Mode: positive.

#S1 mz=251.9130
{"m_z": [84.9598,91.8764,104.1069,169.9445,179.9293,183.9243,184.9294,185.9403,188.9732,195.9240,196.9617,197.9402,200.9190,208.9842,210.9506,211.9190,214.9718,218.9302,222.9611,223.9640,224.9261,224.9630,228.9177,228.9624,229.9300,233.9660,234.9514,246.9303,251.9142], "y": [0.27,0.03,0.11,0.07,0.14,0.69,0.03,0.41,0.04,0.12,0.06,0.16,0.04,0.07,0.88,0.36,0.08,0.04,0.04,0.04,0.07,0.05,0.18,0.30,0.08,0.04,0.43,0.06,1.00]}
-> Reads as inorganic or metal-containing ion. Confidence 0.80. RT = 13.7 min

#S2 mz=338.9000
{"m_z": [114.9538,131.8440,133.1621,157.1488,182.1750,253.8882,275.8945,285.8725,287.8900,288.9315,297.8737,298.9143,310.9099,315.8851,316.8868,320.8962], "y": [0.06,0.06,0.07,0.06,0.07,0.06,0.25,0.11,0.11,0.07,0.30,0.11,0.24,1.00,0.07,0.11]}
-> Reads as inorganic or metal-containing ion. Confidence 0.80. RT = 13.6 min

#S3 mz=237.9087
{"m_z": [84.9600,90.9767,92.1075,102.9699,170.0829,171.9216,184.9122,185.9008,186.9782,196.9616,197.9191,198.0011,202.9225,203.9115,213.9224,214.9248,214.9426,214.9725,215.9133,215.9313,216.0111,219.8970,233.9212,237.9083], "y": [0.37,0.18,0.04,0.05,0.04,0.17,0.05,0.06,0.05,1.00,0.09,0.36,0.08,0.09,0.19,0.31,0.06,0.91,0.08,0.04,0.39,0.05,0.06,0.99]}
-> Reads as inorganic or metal-containing ion. Confidence 0.80. RT = 13.6 min

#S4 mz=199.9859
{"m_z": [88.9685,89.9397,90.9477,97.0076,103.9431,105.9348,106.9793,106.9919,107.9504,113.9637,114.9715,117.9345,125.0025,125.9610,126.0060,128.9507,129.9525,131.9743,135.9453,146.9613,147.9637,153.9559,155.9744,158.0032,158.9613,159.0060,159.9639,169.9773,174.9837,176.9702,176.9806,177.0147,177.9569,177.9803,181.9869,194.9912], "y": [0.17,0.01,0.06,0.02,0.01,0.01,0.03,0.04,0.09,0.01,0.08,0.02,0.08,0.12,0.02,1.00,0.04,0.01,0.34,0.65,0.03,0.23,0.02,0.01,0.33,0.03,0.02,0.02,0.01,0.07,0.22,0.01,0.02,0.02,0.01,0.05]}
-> Reads as inorganic or metal-containing ion. Confidence 0.80. RT = 13.6 min

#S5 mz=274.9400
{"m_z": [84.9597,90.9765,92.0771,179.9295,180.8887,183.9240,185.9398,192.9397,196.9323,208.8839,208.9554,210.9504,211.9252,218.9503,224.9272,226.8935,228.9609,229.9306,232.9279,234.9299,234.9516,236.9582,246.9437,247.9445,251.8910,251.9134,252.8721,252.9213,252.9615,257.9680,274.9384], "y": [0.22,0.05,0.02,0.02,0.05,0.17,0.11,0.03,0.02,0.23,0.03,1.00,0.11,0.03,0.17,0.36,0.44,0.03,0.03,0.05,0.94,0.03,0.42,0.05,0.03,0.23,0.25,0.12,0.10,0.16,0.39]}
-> Reads as inorganic or metal-containing ion. Confidence 0.80. RT = 13.7 min

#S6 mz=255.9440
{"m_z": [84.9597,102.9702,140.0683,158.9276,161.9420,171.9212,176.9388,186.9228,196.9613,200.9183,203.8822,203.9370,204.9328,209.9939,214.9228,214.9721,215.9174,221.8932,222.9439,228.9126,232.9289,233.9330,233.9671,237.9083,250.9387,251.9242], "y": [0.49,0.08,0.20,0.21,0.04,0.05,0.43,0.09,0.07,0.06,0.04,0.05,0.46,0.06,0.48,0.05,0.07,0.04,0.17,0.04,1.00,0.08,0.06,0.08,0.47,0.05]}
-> Reads as inorganic or metal-containing ion. Confidence 0.80. RT = 13.7 min

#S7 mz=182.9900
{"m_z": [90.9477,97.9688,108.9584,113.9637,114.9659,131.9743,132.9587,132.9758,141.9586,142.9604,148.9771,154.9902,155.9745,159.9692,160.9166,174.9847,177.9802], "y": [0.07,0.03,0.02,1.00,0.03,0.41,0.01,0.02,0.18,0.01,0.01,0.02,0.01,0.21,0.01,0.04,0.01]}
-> Reads as inorganic or metal-containing ion. Confidence 0.80. RT = 13.6 min

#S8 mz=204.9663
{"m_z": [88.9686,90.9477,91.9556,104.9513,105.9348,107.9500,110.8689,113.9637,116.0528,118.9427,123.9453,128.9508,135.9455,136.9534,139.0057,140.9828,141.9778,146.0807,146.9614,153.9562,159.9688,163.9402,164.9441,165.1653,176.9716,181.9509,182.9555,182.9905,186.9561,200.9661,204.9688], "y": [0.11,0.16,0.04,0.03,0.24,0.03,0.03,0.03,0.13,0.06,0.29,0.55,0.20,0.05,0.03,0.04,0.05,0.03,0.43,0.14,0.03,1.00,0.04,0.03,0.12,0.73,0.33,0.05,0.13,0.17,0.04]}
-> Reads as inorganic or metal-containing ion. Confidence 0.80. RT = 13.7 min

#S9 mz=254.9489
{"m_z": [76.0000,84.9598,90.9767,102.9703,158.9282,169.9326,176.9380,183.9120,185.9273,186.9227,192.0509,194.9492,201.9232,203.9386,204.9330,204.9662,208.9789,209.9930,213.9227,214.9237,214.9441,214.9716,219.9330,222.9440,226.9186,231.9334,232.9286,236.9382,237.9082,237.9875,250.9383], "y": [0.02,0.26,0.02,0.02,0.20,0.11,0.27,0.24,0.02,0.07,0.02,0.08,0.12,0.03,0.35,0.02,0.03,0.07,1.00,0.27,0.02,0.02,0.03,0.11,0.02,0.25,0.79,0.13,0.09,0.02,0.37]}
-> Reads as inorganic or metal-containing ion. Confidence 0.80. RT = 13.5 min

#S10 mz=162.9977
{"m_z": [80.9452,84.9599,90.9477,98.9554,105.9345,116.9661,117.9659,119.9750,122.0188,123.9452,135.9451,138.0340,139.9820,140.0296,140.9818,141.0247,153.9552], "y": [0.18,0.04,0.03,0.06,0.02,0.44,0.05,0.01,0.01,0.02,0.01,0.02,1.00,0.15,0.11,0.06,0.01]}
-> Reads as inorganic or metal-containing ion. Confidence 0.80. RT = 13.7 min

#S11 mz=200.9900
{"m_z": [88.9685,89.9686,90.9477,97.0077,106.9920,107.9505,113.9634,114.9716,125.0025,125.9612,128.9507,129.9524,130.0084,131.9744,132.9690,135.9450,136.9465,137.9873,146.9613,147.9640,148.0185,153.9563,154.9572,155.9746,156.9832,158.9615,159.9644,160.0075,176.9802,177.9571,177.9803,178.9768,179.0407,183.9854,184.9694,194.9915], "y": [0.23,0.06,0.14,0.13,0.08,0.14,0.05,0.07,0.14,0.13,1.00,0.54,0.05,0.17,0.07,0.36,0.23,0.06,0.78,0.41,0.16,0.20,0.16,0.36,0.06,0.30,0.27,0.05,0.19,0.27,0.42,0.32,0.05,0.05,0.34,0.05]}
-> Reads as inorganic or metal-containing ion. Confidence 0.80. RT = 13.7 min

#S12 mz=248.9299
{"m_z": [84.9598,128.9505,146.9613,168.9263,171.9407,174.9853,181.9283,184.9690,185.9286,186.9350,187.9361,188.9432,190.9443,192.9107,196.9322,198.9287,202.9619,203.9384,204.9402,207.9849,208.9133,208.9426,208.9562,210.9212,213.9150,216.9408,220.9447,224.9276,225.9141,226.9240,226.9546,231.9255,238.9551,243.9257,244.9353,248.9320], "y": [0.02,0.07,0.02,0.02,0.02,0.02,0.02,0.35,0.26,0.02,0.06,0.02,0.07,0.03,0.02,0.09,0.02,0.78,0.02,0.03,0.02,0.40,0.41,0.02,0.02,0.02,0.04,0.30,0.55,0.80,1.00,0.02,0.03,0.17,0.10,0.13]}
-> Reads as inorganic or metal-containing ion. Confidence 0.80. RT = 13.5 min

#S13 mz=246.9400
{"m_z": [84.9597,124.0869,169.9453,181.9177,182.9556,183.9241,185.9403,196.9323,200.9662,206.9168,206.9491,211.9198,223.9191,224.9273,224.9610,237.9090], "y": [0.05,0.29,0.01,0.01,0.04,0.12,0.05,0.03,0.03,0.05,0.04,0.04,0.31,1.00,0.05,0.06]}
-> Reads as inorganic or metal-containing ion. Confidence 0.80. RT = 13.7 min

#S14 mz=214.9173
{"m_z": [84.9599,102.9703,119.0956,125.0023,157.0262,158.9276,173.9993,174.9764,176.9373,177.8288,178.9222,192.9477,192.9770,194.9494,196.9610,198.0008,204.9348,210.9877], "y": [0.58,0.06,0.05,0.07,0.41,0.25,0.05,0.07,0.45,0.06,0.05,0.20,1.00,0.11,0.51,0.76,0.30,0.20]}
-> Reads as inorganic or metal-containing ion. A better scan would help confirm this. Confidence 0.78. RT = 13.5 min

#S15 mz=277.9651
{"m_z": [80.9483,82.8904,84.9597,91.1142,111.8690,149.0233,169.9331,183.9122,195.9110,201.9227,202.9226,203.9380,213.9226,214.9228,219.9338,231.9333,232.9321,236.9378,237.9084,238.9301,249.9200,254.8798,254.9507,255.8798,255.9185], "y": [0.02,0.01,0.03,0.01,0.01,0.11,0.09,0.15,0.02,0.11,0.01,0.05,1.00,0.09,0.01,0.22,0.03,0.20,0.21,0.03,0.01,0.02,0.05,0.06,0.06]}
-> Reads as inorganic or metal-containing ion. Confidence 0.80. RT = 13.6 min

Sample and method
Source given for the study: environmental samples
Acquired on: Q Exactive
Preparation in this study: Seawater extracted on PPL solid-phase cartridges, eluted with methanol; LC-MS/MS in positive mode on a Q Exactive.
Extract: PPL solid-phase extraction
Method: positive mode
Material: seawater dissolved organic matter
Project: Marine DOM Hawaii K-Bay Survey
Accession: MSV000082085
